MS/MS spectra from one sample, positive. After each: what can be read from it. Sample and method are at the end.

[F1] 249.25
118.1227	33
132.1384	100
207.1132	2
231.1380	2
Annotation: Unassigned. Retention 27.4 min.

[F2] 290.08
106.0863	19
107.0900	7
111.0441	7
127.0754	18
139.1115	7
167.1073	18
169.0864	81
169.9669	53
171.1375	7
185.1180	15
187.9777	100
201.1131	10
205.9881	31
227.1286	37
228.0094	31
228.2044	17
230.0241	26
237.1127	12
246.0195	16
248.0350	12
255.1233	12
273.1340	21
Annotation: By mass alone: 106.0863 C4H12NO2+. Retention 28.3 min.

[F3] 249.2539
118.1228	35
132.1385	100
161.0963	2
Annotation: By mass alone: 132.1385 C7H18NO+, 118.1228 C6H16NO+. Retention 28.5 min.

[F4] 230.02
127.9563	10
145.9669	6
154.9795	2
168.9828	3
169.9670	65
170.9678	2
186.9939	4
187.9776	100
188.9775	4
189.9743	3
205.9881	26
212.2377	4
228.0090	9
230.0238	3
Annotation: Likely inorganic or metal-containing ion. Confidence 0.80. Retention 28.7 min.

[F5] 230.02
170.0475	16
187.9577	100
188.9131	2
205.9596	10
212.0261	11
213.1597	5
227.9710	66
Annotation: Likely inorganic or metal-containing ion. This scan alone may not settle the call. Confidence 0.78. Retention 28.7 min.

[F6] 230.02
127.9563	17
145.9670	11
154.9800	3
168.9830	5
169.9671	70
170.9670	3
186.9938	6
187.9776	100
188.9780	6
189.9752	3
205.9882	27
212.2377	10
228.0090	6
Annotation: Likely inorganic or metal-containing ion. Confidence 0.80. Retention 28.9 min.

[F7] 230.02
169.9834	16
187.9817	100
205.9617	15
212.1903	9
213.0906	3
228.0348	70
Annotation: Likely inorganic or metal-containing ion. This scan alone may not settle the call. Confidence 0.78. Retention 28.9 min.

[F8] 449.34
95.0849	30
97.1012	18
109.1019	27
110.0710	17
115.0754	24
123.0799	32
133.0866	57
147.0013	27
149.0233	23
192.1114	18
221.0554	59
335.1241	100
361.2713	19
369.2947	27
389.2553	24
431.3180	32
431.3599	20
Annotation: By mass alone: 133.0866 C6H13O3+, 110.0710 C5H8N3+, 109.1019 C8H13+, 97.1012 C7H13+. Retention 28.9 min.

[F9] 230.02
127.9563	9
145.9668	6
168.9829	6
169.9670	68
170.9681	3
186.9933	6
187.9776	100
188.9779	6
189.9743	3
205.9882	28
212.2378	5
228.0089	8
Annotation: Likely inorganic or metal-containing ion. Confidence 0.80. Retention 29.1 min.

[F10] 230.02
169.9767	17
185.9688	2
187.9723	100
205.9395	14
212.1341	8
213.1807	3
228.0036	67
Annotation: Likely inorganic or metal-containing ion. This scan alone may not settle the call. Confidence 0.78. Retention 29.1 min.

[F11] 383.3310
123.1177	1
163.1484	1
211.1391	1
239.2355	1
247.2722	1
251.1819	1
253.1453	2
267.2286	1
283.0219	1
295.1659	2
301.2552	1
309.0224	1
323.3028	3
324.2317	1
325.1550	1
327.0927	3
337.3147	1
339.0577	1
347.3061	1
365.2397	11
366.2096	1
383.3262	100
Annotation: By mass alone: 163.1484 C12H19+, 123.1177 C9H15+. Retention 29.3 min.

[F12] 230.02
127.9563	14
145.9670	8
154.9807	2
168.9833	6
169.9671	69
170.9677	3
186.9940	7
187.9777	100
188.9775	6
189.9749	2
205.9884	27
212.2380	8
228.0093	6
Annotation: Likely inorganic or metal-containing ion. Confidence 0.80. Retention 29.3 min.

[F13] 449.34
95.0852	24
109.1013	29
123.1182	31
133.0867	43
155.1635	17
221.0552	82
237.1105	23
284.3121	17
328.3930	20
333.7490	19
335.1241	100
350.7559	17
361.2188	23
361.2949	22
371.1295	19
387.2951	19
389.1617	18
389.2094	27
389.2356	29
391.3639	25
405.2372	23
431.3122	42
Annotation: By mass alone: 133.0867 C6H13O3+, 109.1013 C8H13+, 95.0852 C7H11+. Retention 29.5 min.

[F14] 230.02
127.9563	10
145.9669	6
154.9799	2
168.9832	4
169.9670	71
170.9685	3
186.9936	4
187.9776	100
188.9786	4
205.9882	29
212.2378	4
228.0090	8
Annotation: Likely inorganic or metal-containing ion. Confidence 0.80. Retention 29.6 min.

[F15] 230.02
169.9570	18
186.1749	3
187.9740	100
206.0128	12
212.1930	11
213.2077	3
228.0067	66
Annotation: Likely inorganic or metal-containing ion. This scan alone may not settle the call. Confidence 0.78. Retention 29.6 min.

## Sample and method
MS platform: LTQ Velos ETD
Run type: blank
Method: LC-MS/MS lipidomics, positive mode
Title: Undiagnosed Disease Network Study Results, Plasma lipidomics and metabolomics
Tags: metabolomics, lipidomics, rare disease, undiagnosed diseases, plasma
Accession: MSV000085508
